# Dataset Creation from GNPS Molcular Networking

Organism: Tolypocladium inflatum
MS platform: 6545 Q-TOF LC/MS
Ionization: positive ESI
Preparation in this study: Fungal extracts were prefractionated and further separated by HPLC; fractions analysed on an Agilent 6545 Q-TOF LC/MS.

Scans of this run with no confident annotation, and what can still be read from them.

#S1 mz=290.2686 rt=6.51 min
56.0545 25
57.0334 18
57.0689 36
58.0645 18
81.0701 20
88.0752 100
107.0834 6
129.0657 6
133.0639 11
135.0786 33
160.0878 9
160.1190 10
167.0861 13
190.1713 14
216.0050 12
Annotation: Ion C16H36NO3+, likely [M+H]+ of C16H35NO3; structure open. Class: Organonitrogen compounds. This scan alone may not settle the call. Estimated probability 0.84.
Peak formulas, by exact mass: 57.0334 C3H5O+; 58.0645 C3H8N+; 81.0701 C6H9+; 88.0752 C4H10NO+; 190.1713 C14H22+•
Ranked candidates for C16H35NO3 [M+H]+: N,N-bis(2-hydroxyethyl)dodecan-1-amine oxide, CCCCCCCCCCCC[N+]([O-])(CCO)CCO 44%; none of these 56%

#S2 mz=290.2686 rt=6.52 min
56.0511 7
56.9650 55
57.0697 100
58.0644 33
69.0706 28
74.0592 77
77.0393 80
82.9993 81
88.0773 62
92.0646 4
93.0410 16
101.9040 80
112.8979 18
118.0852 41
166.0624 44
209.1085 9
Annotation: Tentative composition C16H36NO3+. This scan alone may not settle the call.

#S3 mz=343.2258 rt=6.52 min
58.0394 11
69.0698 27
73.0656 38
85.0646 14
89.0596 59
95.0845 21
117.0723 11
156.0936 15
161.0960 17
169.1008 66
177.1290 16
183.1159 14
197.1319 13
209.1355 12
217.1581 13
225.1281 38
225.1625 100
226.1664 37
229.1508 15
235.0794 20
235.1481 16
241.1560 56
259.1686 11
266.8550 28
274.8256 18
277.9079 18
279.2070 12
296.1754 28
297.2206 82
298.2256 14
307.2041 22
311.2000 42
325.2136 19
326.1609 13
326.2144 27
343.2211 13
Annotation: Composition C22H31O3+; not identified further. This scan alone may not settle the call.

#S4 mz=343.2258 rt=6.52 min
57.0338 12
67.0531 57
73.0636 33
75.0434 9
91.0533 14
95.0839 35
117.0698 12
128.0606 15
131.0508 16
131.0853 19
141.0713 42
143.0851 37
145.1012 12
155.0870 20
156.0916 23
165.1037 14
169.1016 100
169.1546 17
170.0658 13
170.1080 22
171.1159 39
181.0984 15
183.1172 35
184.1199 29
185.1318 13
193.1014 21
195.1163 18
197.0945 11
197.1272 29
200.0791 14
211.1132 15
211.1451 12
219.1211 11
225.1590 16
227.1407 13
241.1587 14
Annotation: Tentative composition C22H31O3+. This scan alone may not settle the call.

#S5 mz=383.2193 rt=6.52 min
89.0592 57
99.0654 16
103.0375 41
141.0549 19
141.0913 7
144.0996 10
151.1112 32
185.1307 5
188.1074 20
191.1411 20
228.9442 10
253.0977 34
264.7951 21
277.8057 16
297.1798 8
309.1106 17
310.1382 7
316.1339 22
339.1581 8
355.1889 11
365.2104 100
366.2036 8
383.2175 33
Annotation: Tentative composition C22H32NaO4+. This scan alone may not settle the call.

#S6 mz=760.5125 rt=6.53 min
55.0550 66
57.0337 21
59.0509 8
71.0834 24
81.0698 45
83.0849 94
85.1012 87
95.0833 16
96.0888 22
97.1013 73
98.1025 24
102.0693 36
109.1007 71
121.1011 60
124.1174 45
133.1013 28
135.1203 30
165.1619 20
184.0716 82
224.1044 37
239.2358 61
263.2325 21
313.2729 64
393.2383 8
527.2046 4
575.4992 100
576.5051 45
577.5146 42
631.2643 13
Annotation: Tentative composition C40H75NO10P+.

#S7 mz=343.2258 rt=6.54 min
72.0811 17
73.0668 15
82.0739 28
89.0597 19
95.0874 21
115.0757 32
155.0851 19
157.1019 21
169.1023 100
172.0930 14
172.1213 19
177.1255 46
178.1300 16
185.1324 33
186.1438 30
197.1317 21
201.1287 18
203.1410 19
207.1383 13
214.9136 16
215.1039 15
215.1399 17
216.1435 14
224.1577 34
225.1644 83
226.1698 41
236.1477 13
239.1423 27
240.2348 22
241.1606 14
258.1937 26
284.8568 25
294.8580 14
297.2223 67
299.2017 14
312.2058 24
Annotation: Composition C22H31O3+; not identified further. This scan alone may not settle the call.

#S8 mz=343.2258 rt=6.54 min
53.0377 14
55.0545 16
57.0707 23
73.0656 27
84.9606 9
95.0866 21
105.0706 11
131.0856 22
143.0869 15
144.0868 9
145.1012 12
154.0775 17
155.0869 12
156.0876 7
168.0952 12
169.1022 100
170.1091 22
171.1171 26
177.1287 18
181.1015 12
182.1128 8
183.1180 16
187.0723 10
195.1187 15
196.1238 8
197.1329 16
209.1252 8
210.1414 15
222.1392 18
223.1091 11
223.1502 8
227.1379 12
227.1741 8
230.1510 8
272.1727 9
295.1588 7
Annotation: Tentative composition C22H31O3+. This scan alone may not settle the call. Estimated probability 0.75.
Peak formulas, by exact mass: 53.0377 C4H5+; 55.0545 C4H7+; 57.0707 C4H9+; 73.0656 C4H9O+; 105.0706 C8H9+; 131.0856 C10H11+; 145.1012 C11H13+; 154.0775 C12H10+•; 169.1022 C13H13+; 170.1091 C13H14+•; 171.1171 C13H15+; 181.1015 C14H13+; 197.1329 C15H17+; 210.1414 C16H18+•

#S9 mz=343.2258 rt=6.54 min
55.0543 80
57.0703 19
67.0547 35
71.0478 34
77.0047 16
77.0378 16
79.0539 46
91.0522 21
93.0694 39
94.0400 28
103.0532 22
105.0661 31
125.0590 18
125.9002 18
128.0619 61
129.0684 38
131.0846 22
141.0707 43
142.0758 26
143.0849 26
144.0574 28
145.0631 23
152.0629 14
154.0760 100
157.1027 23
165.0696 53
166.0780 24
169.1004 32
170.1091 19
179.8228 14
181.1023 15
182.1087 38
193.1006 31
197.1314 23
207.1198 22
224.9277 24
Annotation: Tentative composition C22H31O3+. This scan alone may not settle the call. Estimated probability 0.88.
Peak formulas, by exact mass: 55.0543 C4H7+; 57.0703 C4H9+; 67.0547 C5H7+; 77.0378 C6H5+; 79.0539 C6H7+; 93.0694 C7H9+; 125.0590 C7H9O2+; 128.0619 C10H8+•; 131.0846 C10H11+; 141.0707 C11H9+; 143.0849 C11H11+; 144.0574 C10H8O+•; 152.0629 C12H8+•; 165.0696 C13H9+; 166.0780 C13H10+•; 169.1004 C13H13+; 170.1091 C13H14+•; 182.1087 C14H14+•
Ranked candidates for C22H30O3 [M+H]+: megestrol, CC(=O)C1(O)CCC2C3C=C(C)C4=CC(=O)CCC4(C)C3CCC21C 15%; none of these 85%

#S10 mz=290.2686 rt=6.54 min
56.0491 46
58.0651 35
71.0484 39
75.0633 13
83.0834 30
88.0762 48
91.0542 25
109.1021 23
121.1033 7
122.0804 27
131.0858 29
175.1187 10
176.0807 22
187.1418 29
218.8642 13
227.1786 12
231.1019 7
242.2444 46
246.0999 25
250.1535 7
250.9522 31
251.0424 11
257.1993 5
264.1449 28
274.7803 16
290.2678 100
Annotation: Tentative composition C16H36NO3+. This scan alone may not settle the call.

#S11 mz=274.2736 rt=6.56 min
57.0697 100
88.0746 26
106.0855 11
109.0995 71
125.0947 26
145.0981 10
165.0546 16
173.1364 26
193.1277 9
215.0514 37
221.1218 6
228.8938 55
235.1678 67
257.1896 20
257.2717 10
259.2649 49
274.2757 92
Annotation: Tentative composition C16H36NO2+. This scan alone may not settle the call.

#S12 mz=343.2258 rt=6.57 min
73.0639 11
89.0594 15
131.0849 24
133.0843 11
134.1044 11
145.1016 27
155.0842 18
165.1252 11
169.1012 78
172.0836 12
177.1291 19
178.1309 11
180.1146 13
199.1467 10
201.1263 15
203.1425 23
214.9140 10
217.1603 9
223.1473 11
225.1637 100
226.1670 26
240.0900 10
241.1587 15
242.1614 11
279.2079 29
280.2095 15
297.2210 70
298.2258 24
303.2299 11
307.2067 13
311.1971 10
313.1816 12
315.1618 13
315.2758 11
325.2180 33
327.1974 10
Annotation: Tentative composition C22H31O3+. This scan alone may not settle the call. Estimated probability 0.75.
Peak formulas, by exact mass: 73.0639 C4H9O+; 131.0849 C10H11+; 145.1016 C11H13+; 169.1012 C13H13+; 180.1146 C11H16O2+•; 203.1425 C14H19O+; 223.1473 C17H19+; 225.1637 C17H21+; 241.1587 C17H21O+; 297.2210 C21H29O+ (CH2O2 lost); 307.2067 C22H27O+ (2 H2O lost)
Ranked candidates: Iloprost, CC#CCC(C)C(O)C=CC1C(O)CC2CC(=CCCCC(=O)O)CC21 as [M+H-H2O]+ 11%; CC(=O)Oc1ccc2c(c1C(C)C)C(=O)CC1C(C)(C)CCCC21C as [M+H]+ 4%; none of these 85%

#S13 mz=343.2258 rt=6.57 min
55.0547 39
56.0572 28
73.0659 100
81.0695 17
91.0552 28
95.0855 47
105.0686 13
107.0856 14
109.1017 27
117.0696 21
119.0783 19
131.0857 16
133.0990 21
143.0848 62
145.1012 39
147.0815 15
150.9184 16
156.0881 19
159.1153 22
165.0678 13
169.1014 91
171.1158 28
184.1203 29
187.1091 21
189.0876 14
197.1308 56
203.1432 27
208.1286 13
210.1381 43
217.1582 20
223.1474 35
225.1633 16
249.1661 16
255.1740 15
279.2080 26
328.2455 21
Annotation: Composition C22H31O3+; not identified further. This scan alone may not settle the call.

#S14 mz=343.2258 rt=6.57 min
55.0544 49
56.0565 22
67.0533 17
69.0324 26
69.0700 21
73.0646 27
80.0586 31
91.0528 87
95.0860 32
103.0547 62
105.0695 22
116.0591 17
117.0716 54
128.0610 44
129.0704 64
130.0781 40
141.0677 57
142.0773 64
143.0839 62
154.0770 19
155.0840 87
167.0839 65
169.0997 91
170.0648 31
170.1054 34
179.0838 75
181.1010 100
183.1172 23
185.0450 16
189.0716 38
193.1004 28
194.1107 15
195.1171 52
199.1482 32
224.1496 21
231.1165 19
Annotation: Tentative composition C22H31O3+. This scan alone may not settle the call.

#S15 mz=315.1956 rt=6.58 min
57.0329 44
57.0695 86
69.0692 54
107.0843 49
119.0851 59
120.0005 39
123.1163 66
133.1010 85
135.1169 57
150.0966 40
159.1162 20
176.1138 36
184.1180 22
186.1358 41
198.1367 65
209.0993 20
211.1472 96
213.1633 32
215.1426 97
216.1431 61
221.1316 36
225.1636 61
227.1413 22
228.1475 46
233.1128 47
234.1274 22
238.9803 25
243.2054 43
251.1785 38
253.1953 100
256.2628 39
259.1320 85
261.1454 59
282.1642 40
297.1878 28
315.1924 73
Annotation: Losses from the precursor: C4H8 to 259.1320, CH2O2 + H2O to 251.1785. By mass alone: 135.1169 C10H15+, 133.1010 C10H13+, 57.0695 C4H9+.
